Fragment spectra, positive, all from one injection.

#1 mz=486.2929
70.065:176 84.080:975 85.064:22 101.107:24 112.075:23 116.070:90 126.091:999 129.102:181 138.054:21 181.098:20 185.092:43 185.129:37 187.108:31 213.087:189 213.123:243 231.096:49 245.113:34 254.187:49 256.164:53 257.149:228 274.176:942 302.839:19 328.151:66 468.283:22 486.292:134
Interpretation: By mass alone: 129.102 C6H13N2O+, 126.091 C7H12NO+, 116.070 C5H10NO2+, 84.080 C5H10N+, 70.065 C4H8N+. Formula candidates: C22H40N5O7+ (score 0.41, explains 94%). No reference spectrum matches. Retention time: 115 s.

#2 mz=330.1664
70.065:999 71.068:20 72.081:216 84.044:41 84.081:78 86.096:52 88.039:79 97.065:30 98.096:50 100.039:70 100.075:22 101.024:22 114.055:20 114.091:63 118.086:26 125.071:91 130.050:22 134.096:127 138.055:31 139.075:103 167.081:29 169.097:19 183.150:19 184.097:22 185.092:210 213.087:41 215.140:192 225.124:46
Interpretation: [M+H]+ of C14H23N3O6; a weak lead is Asp-Pro-Val, CC(C)C(NC(=O)C1CCCN1C(=O)C(N)CC(=O)O)C(=O)O or something close to it. Class: Carboxylic acids and derivatives. Confidence 0.65. Retention time: 115 s.
Possible structures for C14H23N3O6 [M+H]+ (probability): Asp-Pro-Val, CC(C)C(NC(=O)C1CCCN1C(=O)C(N)CC(=O)O)C(=O)O 0.65 | something else 0.35
Peak assignments: 70.065 C4H8N+ | 72.081 C4H10N+ | 84.044 C4H6NO+ | 84.081 C5H10N+ | 86.096 C5H12N+ | 88.039 C3H6NO2+ | 98.096 C6H12N+ | 100.039 C4H6NO2+ | 114.091 C6H12NO+ | 125.071 C6H9N2O+ | 134.096 C9H12N+ (loss of C5H12N2O6) | 139.075 C8H11O2+ (loss of C6H13N3O4) | 185.092 C8H13N2O3+ (loss of C6H11NO3) | 213.087 C9H13N2O4+ (loss of C5H11NO2) | 215.140 C10H19N2O3+ (loss of C4H5NO3) | 225.124 C11H17N2O3+ (loss of C3H7NO3)

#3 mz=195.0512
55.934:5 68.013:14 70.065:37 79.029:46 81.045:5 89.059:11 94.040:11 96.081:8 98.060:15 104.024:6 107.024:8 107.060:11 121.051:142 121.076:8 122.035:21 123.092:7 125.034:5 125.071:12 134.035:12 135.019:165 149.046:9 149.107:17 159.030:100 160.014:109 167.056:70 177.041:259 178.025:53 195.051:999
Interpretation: Tentatively Nc1nc2[nH]cc(C(=O)O)c2c(=O)[nH]1 (C7H6N4O3, [M+H]+). Confidence 0.60. Retention time: 115 s.
Possible structures for C7H6N4O3 [M+H]+ (probability): Nc1nc2[nH]cc(C(=O)O)c2c(=O)[nH]1 0.60 | Nc1nc2c(C(=O)O)c[nH]c2c(=O)[nH]1 0.05 | something else 0.35
Peak assignments: 68.013 C3H2NO+ (loss of C4H5N3O2) | 79.029 C4H3N2+ (loss of C3H4N2O3) | 94.040 C4H4N3+ (loss of C3H3NO3) | 107.060 C6H7N2+ (loss of CN2O3) | 121.051 C5H5N4+ (loss of C2H2O3) | 122.035 C5H4N3O+ (loss of C2H3NO2) | 134.035 C6H4N3O+ (loss of CH3NO2) | 167.056 C6H7N4O2+ (loss of CO) | 177.041 C7H5N4O2+ (loss of H2O) | 178.025 C7H4N3O3+ (loss of NH3) | 195.051 precursor

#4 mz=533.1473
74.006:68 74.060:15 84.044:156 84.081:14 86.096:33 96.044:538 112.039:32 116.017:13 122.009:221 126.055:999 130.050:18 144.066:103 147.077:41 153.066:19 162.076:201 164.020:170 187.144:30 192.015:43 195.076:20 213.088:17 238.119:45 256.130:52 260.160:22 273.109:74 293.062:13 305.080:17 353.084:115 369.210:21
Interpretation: C18H33N2O12S2+; most likely C18H32N2O12S2 as [M+H]+. No structure assigned. Class: Organooxygen compounds. Confidence 0.89. Retention time: 115 s.
Possible structures for C18H32N2O12S2 [M+H]+ (probability): CSSCC(NC(C)=O)C(=O)NC1C(OC2C(O)C(O)C(O)C(O)C2O)OC(CO)C(O)C1O (in silico) 0.19 | something else 0.81
Peak assignments: 74.006 C2H4NS+ | 84.044 C4H6NO+ | 96.044 C5H6NO+ | 122.009 C3H8NS2+ | 126.055 C6H8NO2+ | 144.066 C6H10NO3+ | 147.077 C5H11N2O3+ | 162.076 C6H12NO4+ | 164.020 C5H10NOS2+ | 192.015 C6H10NO2S2+ | 273.109 C12H21N2OS2+

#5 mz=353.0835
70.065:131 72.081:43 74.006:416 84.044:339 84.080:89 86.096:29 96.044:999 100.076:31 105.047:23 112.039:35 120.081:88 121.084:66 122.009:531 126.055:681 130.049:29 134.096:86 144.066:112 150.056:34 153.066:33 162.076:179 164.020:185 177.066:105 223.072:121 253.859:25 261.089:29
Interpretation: Tentative composition C12H21N2O6S2+. Confidence 0.73. Retention time: 115 s.
Peak assignments: 70.065 C4H8N+ | 72.081 C4H10N+ | 74.006 C2H4NS+ | 84.044 C4H6NO+ | 84.080 C5H10N+ | 96.044 C5H6NO+ | 120.081 C8H10N+ | 126.055 C6H8NO2+ | 134.096 C9H12N+ | 144.066 C6H10NO3+ | 162.076 C6H12NO4+ (loss of C6H9NO2S2) | 164.020 C5H10NOS2+ (loss of C7H11NO5) | 177.066 C9H9N2O2+ (loss of C3H12O4S2)

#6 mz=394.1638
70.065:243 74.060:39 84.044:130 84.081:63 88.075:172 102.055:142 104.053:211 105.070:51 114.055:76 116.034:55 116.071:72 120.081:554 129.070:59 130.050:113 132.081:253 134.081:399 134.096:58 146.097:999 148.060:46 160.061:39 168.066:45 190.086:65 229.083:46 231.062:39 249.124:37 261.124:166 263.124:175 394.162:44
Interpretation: By mass alone: 146.097 C10H12N+, 134.096 C9H12N+, 134.081 C5H12NO3+, 132.081 C9H10N+, 130.050 C5H8NO3+, 129.070 C10H9+, 120.081 C8H10N+, 116.071 C5H10NO2+, 116.034 C4H6NO3+, 114.055 C5H8NO2+, 105.070 C8H9+, 102.055 C4H8NO2+, 88.075 C4H10NO+, 84.081 C5H10N+, 84.044 C4H6NO+, 70.065 C4H8N+. Formula candidates: C15H28N3O7S+ (score 0.12, explains 100%). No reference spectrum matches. Retention time: 117 s.

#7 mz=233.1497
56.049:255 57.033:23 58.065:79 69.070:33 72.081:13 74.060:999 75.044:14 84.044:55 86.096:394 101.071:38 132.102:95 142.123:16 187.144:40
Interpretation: C10H21N2O4+; most likely C10H20N2O4 as [M+H]+. No structure assigned. Class: Carboxylic acids and derivatives. Confidence 0.99. Retention time: 119 s.
Possible structures for C10H20N2O4 [M+H]+ (probability): Threonylleucine, CC(C)CC(NC(=O)C(N)C(C)O)C(=O)O 0.30 | Thr-Ile, CCC(C)C(NC(=O)C(N)C(C)O)C(=O)O 0.10 | something else 0.60
Peak assignments: 56.049 C3H6N+ (loss of C7H15NO4) | 58.065 C3H8N+ (loss of C7H13NO4) | 74.060 C3H8NO+ (loss of C7H13NO3) | 84.044 C4H6NO+ (loss of C6H15NO3) | 86.096 C5H12N+ (loss of C5H9NO4) | 132.102 C6H14NO2+ (loss of C4H7NO2)

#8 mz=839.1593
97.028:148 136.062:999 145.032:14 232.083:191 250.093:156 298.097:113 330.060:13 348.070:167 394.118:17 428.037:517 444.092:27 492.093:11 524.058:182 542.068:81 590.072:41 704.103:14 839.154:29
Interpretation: By mass alone: 136.062 C5H6N5+, 97.028 C5H5O2+. No confident formula. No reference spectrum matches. Retention time: 119 s.

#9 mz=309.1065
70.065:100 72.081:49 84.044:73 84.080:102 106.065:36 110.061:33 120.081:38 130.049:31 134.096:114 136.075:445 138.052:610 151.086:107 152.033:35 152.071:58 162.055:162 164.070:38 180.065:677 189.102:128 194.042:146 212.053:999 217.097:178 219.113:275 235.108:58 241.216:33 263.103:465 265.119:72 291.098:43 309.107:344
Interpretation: Tentative composition C14H17N2O6+. Confidence 0.59. Retention time: 121 s.
Peak assignments: 70.065 C4H8N+ | 72.081 C4H10N+ | 84.044 C4H6NO+ | 84.080 C5H10N+ | 134.096 C9H12N+ (loss of C5H5NO6) | 136.075 C8H10NO+ (loss of C6H7NO5) | 151.086 C8H11N2O+ (loss of C6H6O5) | 152.071 C8H10NO2+ (loss of C6H7NO4) | 162.055 C9H8NO2+ (loss of C5H9NO4) | 180.065 C9H10NO3+ (loss of C5H7NO3) | 189.102 C11H13N2O+ (loss of C3H4O5) | 217.097 C12H13N2O2+ (loss of C2H4O4) | 219.113 C12H15N2O2+ (loss of C2H2O4) | 235.108 C12H15N2O3+ (loss of C2H2O3) | 263.103 C13H15N2O4+ (loss of CH2O2) | 265.119 C13H17N2O4+ (loss of CO2) | 291.098 C14H15N2O5+ (loss of H2O) | 309.107 precursor

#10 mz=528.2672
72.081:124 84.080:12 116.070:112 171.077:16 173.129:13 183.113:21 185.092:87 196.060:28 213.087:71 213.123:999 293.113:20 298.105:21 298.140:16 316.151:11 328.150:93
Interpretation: C23H38N5O9+; most likely C23H37N5O9 as [M+H]+. No structure assigned. Class: Polypeptides. Confidence 0.86. Retention time: 122 s.
Peak assignments: 72.081 C4H10N+ | 116.070 C5H10NO2+ | 185.092 C8H13N2O3+ | 213.087 C9H13N2O4+ | 213.123 C10H17N2O3+ | 328.150 C14H22N3O6+

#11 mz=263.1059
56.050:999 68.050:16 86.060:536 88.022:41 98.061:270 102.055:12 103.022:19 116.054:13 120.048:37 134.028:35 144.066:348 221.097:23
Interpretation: [M+H]+ of C10H18N2O4S, probably 2-acetamido-4-(2-acetamidoethylsulfanyl)butanoic acid, CC(=O)NCCSCCC(NC(C)=O)C(=O)O. Class: Carboxylic acids and derivatives. Confidence 0.71. Retention time: 122 s.
Possible structures for C10H18N2O4S [M+H]+ (probability): 2-acetamido-4-(2-acetamidoethylsulfanyl)butanoic acid, CC(=O)NCCSCCC(NC(C)=O)C(=O)O 0.71 | something else 0.29
Peak assignments: 56.050 C3H6N+ | 86.060 C4H8NO+ (loss of C6H11NO3S) | 88.022 C3H6NS+ (loss of C7H13NO4) | 98.061 C5H8NO+ (loss of C5H11NO3S)

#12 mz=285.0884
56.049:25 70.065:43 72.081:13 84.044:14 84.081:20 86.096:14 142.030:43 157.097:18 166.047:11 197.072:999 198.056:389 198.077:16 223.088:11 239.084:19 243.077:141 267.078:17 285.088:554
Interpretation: Tentatively 2-acetamido-4-(2-acetamidoethylsulfanyl)butanoic acid, CC(=O)NCCSCCC(NC(C)=O)C(=O)O (C10H18N2O4S, [M+Na]+). Class: Carboxylic acids and derivatives. Another ion of the same compound would help confirm this. Confidence 0.65. Retention time: 122 s.
Peak assignments: 70.065 C4H8N+ | 142.030 C4H9NNaOS+ (loss of C6H9NO3) | 197.072 C7H14N2NaOS+ (loss of C3H4O3) | 198.056 C7H13NNaO2S+ (loss of C3H5NO2) | 243.077 C8H16N2NaO3S+ (loss of C2H2O) | 285.088 precursor

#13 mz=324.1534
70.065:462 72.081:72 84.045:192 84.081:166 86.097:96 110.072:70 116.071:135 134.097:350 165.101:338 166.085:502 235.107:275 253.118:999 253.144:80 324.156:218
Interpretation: Tentative composition C13H23N3NaO5+. This scan alone may not settle the call. Confidence 0.73. Retention time: 124 s.
Possible structures for C13H23N3O5 [M+Na]+ (probability): (Ac)2-Lys-Ala, CC(=O)NCCCCC(NC(C)=O)C(=O)NC(C)C(=O)O 0.10 | something else 0.90
Peak assignments: 70.065 C4H8N+ | 72.081 C4H10N+ | 84.045 C4H6NO+ | 84.081 C5H10N+ | 86.097 C5H12N+ | 110.072 C5H8N3+ | 116.071 C5H10NO2+ | 134.097 C9H12N+ (loss of C4H11N2NaO5) | 165.101 C9H13N2O+ (loss of C4H10NNaO4) | 166.085 C9H12NO2+ (loss of C4H11N2NaO3) | 235.107 C12H15N2O3+ (loss of CH8NNaO2) | 253.118 C12H17N2O4+ (loss of CH6NNaO) | 324.156 precursor

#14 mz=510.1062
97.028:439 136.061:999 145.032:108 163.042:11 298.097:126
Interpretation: C16H25N5O10PS+; most likely C16H24N5O10PS as [M+H]+. No structure assigned. Class: Purine nucleotides. Confidence 0.83. Retention time: 124 s.
Possible structures for C16H24N5O10PS [M+H]+ (probability): CSCC1OC(n2cnc3c(=N)n(C4OC(COP(=O)(O)O)C(O)C4O)cnc32)C(O)C1O (in silico) 0.11 | something else 0.89
Peak assignments: 97.028 C5H5O2+ | 136.061 C5H6N5+ | 145.032 C6H9O2S+

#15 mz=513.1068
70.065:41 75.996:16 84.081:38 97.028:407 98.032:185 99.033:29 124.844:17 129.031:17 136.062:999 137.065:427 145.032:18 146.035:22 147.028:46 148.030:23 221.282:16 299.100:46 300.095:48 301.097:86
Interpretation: By mass alone: 136.062 C5H6N5+, 97.028 C5H5O2+. No confident formula. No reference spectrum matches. Retention time: 124 s.

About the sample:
Organism: Amycolatopsis japonicum
Instrument: Orbitrap ID-X
Study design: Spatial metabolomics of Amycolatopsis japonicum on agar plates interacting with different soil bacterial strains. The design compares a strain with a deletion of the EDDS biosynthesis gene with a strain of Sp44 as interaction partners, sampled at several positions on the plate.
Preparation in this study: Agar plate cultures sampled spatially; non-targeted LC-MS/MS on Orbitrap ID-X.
Sample metadata: setting: agar plate; genotype: EDDS gene deletion mutant
Project: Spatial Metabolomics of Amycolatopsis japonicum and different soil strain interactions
